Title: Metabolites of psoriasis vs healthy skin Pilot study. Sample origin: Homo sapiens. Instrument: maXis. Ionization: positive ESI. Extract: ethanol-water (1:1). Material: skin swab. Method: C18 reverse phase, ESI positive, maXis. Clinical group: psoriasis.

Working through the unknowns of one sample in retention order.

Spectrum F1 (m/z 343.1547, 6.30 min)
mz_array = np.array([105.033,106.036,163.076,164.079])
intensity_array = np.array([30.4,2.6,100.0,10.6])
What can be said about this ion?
Tentatively Di(propylene glycol) dibenzoate, CC(COCC(C)OC(=O)c1ccccc1)OC(=O)c1ccccc1 (C20H22O5, [M+H]+).
Assigned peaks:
105.033 C7H5O+
163.076 C10H11O2+
Ranked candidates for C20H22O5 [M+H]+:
Di(propylene glycol) dibenzoate, CC(COCC(C)OC(=O)c1ccccc1)OC(=O)c1ccccc1 0.61
2-(2-benzoyloxypropoxy)propyl benzoate, CC(COC(=O)c1ccccc1)OCC(C)OC(=O)c1ccccc1 0.11
3-(3-benzoyloxypropoxy)propyl benzoate, O=C(OCCCOCCCOC(=O)c1ccccc1)c1ccccc1 0.10
2-(1-benzoyloxypropan-2-yloxy)propyl benzoate, CC(COC(=O)c1ccccc1)OC(C)COC(=O)c1ccccc1 0.09
not listed 0.09

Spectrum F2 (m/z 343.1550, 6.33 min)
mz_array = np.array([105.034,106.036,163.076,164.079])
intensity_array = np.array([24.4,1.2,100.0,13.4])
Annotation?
Tentatively Di(propylene glycol) dibenzoate, CC(COCC(C)OC(=O)c1ccccc1)OC(=O)c1ccccc1 (C20H22O5, [M+H]+).
Assigned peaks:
105.034 C7H5O+
163.076 C10H11O2+
Ranked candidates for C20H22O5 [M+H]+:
Di(propylene glycol) dibenzoate, CC(COCC(C)OC(=O)c1ccccc1)OC(=O)c1ccccc1 0.61
2-(2-benzoyloxypropoxy)propyl benzoate, CC(COC(=O)c1ccccc1)OCC(C)OC(=O)c1ccccc1 0.11
3-(3-benzoyloxypropoxy)propyl benzoate, O=C(OCCCOCCCOC(=O)c1ccccc1)c1ccccc1 0.10
2-(1-benzoyloxypropan-2-yloxy)propyl benzoate, CC(COC(=O)c1ccccc1)OC(C)COC(=O)c1ccccc1 0.09
not listed 0.09

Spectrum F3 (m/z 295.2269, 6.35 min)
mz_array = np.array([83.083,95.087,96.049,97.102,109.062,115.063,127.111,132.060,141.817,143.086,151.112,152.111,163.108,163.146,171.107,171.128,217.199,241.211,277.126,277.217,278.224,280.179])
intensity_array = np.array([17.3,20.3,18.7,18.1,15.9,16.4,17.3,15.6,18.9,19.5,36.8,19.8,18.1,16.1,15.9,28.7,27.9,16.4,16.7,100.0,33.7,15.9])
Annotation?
The ion is C18H31O3+. Much of the strong signal is not assigned to this ion.

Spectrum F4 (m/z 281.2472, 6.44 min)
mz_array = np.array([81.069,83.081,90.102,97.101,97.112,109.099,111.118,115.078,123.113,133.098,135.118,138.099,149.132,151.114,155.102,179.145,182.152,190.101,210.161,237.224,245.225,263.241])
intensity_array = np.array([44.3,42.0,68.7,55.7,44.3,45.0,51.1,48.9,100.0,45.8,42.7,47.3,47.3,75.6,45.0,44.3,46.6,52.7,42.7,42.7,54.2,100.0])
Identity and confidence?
The ion is C18H33O2+. Much of the strong signal is not assigned to this ion.

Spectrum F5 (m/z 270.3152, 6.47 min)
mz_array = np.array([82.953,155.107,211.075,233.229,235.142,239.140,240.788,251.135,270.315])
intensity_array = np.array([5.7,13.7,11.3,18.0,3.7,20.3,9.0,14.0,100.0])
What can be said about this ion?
Ion formula probably C18H40N+. A better scan would help confirm this.

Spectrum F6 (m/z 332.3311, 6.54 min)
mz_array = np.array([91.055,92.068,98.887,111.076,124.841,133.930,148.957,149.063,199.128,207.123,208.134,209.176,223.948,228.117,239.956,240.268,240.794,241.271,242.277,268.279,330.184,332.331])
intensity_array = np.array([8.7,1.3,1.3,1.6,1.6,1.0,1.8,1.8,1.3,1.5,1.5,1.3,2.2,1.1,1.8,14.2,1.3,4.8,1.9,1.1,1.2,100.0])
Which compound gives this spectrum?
[M]+ of C23H42N; a weak lead is Benzyl-dimethyl-tetradecylammonium, CCCCCCCCCCCCCC[N+](C)(C)Cc1ccccc1 or something close to it.
Assigned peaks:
91.055 C7H7+
240.268 C16H34N+
332.331 C23H42N+ (precursor)
Ranked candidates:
Benzyl-dimethyl-tetradecylammonium, CCCCCCCCCCCCCC[N+](C)(C)Cc1ccccc1 as [M]+ 0.62
N-benzylhexadecan-1-amine, CCCCCCCCCCCCCCCCNCc1ccccc1 as [M+H]+ 0.04
Piptamine(antibiotic), CCCCCCCCCCCCCCCN(C)Cc1ccccc1 as [M+H]+ 0.04
not listed 0.30

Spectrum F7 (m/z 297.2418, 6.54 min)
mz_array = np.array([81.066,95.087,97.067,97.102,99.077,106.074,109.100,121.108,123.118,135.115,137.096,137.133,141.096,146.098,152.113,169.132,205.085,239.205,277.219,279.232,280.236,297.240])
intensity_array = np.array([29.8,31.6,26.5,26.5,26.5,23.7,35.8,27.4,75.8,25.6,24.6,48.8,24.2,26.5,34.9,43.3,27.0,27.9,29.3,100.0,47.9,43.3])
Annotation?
The ion is C18H33O3+. A better scan would help confirm this. Much of the strong signal is not assigned to this ion.

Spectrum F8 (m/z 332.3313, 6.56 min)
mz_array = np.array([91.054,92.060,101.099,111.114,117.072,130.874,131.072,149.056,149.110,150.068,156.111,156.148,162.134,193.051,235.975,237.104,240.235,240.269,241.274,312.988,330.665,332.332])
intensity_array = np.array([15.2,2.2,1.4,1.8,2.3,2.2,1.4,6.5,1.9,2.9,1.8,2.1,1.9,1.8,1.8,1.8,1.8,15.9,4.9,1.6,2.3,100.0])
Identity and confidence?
[M]+ of C23H42N; a weak lead is Benzyl-dimethyl-tetradecylammonium, CCCCCCCCCCCCCC[N+](C)(C)Cc1ccccc1 or something close to it.

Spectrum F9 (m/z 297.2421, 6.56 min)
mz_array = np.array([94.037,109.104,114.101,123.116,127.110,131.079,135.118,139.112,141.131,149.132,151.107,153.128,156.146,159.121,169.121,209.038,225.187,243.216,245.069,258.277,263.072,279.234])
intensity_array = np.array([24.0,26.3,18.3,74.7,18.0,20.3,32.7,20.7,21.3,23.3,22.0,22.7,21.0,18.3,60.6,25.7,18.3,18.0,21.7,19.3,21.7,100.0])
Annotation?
Ion formula probably C18H33O3+. Much of the strong signal is not assigned to this ion.

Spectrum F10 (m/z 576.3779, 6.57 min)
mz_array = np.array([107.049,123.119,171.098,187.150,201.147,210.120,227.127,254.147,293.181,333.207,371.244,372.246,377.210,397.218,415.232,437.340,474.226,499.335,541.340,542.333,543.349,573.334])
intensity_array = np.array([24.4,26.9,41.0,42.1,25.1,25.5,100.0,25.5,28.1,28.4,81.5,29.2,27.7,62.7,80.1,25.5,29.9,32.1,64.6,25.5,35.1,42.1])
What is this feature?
Neutral losses: H2O + NH3 to 541.340. Fragments with one fitting formula: 107.049 C7H7O+.

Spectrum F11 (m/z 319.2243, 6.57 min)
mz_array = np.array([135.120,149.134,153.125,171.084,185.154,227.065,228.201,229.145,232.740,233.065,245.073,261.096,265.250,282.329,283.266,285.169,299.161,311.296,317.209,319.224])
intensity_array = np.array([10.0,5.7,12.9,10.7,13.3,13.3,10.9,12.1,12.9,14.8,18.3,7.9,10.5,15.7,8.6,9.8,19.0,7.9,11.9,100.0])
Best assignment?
The ion is C18H32NaO3+. This ion alone may not settle the call.

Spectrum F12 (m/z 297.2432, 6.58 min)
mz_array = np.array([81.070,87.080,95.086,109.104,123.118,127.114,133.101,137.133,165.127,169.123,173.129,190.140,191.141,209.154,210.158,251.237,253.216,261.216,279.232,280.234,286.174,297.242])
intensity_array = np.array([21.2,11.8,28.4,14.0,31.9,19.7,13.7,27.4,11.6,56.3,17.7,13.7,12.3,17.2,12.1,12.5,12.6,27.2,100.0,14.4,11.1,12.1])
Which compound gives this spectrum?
The ion is C18H33O3+. A better scan would help confirm this.
Assigned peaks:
81.070 C6H9+
87.080 C5H11O+
95.086 C7H11+
133.101 C10H13+
137.133 C10H17+
165.127 C11H17O+
169.123 C10H17O2+
209.154 C13H21O2+
251.237 C17H31O+
253.216 C16H29O2+
279.232 C18H31O2+
297.242 C18H33O3+ (precursor)

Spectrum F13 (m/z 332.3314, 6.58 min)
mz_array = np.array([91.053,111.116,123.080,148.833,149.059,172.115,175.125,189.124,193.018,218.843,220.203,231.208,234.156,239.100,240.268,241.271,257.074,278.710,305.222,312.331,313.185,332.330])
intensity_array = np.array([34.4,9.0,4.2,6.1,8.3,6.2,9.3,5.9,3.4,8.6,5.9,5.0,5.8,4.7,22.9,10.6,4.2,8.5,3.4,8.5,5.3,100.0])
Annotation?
[M]+ of C23H42N; a weak lead is Benzyl-dimethyl-tetradecylammonium, CCCCCCCCCCCCCC[N+](C)(C)Cc1ccccc1 or something close to it.

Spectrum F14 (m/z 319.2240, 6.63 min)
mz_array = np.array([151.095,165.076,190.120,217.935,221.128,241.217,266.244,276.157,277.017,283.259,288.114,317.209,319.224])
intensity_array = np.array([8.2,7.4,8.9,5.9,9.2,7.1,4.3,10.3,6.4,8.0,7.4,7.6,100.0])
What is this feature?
The ion is C18H32NaO3+. This ion alone may not settle the call.

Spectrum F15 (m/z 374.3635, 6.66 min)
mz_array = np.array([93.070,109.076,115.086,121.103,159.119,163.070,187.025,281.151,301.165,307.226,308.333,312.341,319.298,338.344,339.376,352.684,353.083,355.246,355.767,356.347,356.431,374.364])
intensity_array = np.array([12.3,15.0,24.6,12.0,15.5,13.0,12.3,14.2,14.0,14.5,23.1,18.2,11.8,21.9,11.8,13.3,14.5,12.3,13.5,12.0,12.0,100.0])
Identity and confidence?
Ion formula probably C22H48NO3+. Much of the strong signal is not assigned to this ion.

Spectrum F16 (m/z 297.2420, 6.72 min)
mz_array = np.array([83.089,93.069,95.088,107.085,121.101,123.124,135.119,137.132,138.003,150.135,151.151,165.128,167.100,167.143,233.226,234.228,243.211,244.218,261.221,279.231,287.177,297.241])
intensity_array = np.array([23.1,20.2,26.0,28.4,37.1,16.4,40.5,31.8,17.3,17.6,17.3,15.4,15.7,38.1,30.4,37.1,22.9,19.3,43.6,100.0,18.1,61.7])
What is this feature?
The ion is C18H33O3+.

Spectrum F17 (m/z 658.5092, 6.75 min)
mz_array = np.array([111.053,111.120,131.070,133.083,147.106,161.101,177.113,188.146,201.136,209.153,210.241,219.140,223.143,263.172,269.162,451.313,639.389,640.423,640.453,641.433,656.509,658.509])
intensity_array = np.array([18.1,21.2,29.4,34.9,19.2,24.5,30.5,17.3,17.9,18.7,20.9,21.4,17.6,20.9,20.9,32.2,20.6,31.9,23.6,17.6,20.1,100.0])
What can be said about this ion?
Ion formula probably C33H72NO11+. A better scan would help confirm this. Much of the strong signal is not assigned to this ion.

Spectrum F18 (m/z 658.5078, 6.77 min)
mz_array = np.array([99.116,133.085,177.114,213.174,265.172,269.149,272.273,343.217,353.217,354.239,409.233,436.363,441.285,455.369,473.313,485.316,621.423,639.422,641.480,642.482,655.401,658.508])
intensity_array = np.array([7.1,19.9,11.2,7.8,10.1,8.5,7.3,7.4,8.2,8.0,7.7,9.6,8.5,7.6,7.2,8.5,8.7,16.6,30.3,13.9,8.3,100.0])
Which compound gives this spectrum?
Ion formula probably C33H72NO11+. A better scan would help confirm this.

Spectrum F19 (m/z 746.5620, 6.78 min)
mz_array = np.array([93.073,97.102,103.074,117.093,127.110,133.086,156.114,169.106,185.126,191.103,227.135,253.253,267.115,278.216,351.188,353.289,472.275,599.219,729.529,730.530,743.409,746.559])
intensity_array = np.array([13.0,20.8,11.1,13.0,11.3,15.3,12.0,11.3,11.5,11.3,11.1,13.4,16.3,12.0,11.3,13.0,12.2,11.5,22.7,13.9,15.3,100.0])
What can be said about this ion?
Ion formula probably C37H80NO13+. The call may need more than this one scan.

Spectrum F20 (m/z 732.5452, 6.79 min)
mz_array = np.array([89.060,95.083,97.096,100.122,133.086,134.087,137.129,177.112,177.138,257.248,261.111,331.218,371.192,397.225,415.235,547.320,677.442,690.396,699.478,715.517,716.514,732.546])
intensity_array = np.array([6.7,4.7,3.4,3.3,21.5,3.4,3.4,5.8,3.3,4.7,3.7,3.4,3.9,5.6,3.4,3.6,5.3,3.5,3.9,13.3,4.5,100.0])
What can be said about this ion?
Ion formula probably C36H78NO13+. A better scan would help confirm this.

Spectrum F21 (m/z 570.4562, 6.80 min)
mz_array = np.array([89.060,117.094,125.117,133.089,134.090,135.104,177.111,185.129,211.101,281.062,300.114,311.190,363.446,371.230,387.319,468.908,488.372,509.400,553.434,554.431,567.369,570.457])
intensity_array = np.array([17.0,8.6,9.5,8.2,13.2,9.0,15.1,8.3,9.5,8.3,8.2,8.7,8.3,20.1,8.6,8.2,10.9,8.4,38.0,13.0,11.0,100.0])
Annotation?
Fragments with one fitting formula: 89.060 C4H9O2+. Possible markers: 89.060 (polyethylene glycol unit).

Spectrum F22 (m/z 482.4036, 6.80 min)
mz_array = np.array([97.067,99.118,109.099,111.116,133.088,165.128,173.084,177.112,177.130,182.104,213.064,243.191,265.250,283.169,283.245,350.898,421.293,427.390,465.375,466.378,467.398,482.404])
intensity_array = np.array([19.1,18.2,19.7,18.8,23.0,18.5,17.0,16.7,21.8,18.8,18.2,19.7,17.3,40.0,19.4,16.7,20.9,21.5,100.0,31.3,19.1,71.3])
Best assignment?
Neutral losses: NH3 to 465.375. Fragments with one fitting formula: 165.128 C11H17O+, 111.116 C8H15+.
